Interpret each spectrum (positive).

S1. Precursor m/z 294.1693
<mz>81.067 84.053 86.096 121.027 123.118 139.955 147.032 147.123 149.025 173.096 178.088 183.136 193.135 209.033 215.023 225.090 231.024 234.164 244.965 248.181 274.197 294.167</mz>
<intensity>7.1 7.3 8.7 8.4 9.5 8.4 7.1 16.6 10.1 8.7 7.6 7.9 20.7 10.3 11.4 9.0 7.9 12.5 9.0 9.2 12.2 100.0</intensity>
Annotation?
Fragments with one fitting formula: 86.096 C5H12N+. Possible markers: 86.096 (leucine or isoleucine immonium). Retention 126 s.

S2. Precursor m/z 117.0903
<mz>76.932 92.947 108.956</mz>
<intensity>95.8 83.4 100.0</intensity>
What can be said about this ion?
Tentative composition C6H13O2+. May be an in-source fragment. Retention 714 s.

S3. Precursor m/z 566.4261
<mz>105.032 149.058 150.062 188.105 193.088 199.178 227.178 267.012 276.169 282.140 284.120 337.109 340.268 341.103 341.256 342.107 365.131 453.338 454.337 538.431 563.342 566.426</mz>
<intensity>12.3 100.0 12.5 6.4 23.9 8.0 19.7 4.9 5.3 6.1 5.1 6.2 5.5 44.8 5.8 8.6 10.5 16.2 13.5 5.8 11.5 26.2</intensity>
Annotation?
Ion C30H56N5O5+, likely [M+H]+ of C30H55N5O5; structure open. This scan alone may not settle the call. Confidence 0.71. Retention 356 s.
Structure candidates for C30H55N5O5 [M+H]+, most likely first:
CC(C)CC1NC(=O)C(CC(C)C)NC(=O)C(CC(C)C)NC(=O)C(CC(C)C)NC(=O)C(CC(C)C)NC1=O 9%
Cyclo-(L-Ile-Leu-Leu-Leu-Leu), CCC(C)C1NC(=O)C(CC(C)C)NC(=O)C(CC(C)C)NC(=O)C(CC(C)C)NC(=O)C(CC(C)C)NC1=O 7%
Viscumamide, CCC(C)C1NC(=O)C(CC(C)C)NC(=O)C(C(C)CC)NC(=O)C(CC(C)C)NC(=O)C(CC(C)C)NC1=O 7%
Clavatustide C, CCC(C)C1NC(=O)C(CC(C)C)NC(=O)C(CC(C)C)NC(=O)C(CC(C)C)NC(=O)C(C(C)CC)NC1=O 7%
none of these 70%
Peak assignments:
105.032 C5H3N3+•
149.058 C7H7N3O+•
193.088 C14H11N+•
276.169 C15H22N3O2+
340.268 C17H34N5O2+
454.337 C23H44N5O4+
538.431 C29H56N5O4+ (CO lost)
566.426 precursor

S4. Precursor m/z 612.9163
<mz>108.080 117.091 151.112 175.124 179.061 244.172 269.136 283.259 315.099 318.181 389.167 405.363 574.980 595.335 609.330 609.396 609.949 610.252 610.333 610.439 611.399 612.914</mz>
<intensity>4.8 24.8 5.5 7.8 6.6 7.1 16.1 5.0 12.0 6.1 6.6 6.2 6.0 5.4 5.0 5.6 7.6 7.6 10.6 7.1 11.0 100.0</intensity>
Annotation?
Fragments with one fitting formula: 151.112 C10H15O+, 117.091 C6H13O2+, 108.080 C7H10N+. Retention 449 s.

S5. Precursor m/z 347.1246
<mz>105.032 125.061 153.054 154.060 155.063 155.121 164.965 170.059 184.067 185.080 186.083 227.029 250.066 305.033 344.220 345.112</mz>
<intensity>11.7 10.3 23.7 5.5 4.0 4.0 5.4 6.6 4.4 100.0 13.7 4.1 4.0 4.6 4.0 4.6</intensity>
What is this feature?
Tentative composition C20H20NaO4+. Another ion of the same compound would help confirm this. Confidence 0.61. Retention 113 s.
Peak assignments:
105.032 C5H6NaO+
153.054 C8H9O3+
185.080 C9H13O4+

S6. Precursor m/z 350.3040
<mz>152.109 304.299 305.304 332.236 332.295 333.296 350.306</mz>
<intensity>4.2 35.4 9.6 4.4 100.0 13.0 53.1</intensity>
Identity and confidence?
Ion C22H40NO2+, likely [M+H]+ of C22H39NO2; structure open. Confidence 0.78. Retention 425 s.
Peak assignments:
304.299 C21H38N+ (CH2O2 lost)
332.295 C22H38NO+ (H2O lost)
350.306 precursor

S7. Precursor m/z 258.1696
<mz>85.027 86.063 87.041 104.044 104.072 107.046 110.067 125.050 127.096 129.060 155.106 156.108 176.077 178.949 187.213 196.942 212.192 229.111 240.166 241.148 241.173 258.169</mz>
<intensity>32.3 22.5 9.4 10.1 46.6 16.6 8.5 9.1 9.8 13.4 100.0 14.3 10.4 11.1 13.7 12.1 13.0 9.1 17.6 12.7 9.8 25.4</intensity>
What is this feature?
Tentative composition C13H24NO4+. Retention 201 s.

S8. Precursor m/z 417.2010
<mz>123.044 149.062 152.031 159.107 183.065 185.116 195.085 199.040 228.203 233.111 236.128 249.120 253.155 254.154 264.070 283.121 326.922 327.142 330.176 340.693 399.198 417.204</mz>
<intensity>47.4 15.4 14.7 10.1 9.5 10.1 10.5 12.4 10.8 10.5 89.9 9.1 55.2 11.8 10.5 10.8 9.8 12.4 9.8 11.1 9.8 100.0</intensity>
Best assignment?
Tentative composition C22H29N2O6+. Confidence 0.59. Retention 151 s.
Structure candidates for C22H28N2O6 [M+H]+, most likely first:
O=C(CCc1ccc(O)cc1O)NCCCCNC(=O)CCc1ccc(O)cc1O 14%
COc1cc(OC)cc(C(=O)NCCCCNC(=O)c2cc(OC)cc(OC)c2)c1 5%
none of these 81%
Peak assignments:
123.044 C7H7O2+
183.065 C9H11O4+
236.128 C13H18NO3+
253.155 C13H21N2O3+
254.154 C17H20NO+
283.121 C20H15N2+
417.204 precursor

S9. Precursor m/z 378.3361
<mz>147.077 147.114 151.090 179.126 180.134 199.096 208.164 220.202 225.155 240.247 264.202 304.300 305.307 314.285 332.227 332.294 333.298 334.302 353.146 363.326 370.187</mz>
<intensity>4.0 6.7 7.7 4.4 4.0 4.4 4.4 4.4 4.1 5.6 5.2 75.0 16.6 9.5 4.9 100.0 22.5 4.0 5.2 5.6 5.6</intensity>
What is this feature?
Ion C24H44NO2+, likely [M+H]+ of C24H43NO2; structure open. Confidence 0.77. Retention 468 s.
Peak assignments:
304.300 C21H38N+ (C3H6O2 lost)
314.285 C22H36N+ (C2H8O2 lost)
332.294 C22H38NO+ (C2H6O lost)

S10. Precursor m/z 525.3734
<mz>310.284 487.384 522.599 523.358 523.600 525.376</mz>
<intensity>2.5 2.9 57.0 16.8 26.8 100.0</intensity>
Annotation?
Tentative composition C28H54NaO7+. This scan alone may not settle the call. Retention 460 s.

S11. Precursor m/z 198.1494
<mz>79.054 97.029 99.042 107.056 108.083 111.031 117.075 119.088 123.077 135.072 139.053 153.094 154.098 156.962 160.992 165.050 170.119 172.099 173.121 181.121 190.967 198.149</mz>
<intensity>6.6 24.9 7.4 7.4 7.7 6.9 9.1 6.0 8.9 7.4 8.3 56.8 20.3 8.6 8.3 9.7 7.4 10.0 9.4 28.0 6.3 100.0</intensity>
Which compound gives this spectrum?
Tentative composition C11H20NO2+. Retention 247 s.

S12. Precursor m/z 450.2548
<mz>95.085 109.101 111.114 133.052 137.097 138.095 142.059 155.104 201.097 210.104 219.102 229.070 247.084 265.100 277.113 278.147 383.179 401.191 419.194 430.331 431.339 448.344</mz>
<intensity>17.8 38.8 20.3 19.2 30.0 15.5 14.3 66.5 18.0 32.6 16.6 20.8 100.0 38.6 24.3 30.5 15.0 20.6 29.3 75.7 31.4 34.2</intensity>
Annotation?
Fragments with one fitting formula: 137.097 C9H13O+, 109.101 C8H13+, 95.085 C7H11+. Retention 206 s.

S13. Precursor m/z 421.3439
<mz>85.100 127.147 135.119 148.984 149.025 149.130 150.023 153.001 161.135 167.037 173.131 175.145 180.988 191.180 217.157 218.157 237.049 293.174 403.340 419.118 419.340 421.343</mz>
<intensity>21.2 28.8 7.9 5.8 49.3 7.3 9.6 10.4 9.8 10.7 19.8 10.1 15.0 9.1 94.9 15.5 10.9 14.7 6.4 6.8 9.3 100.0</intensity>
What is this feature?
Tentative composition C30H45O+. This scan alone may not settle the call. Retention 519 s.

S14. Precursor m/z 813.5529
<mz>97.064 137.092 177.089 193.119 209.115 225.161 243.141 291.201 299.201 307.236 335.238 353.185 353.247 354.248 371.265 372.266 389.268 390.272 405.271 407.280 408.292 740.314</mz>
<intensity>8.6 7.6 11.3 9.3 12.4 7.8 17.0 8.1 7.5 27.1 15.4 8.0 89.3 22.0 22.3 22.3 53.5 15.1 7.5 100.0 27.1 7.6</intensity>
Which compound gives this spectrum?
Tentative composition C48H77O10+. Confidence 0.87. Retention 255 s.
Peak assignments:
299.201 C20H27O2+
335.238 C24H31O+
353.247 C24H33O2+
372.266 C24H36O3+•
389.268 C24H37O4+
407.280 C24H39O5+

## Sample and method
Sample origin: Homo sapiens
Instrument: maXis
Sample: material: feces
Title: Danone fermentation study
Keywords: fecal, fermentation, fermented foods
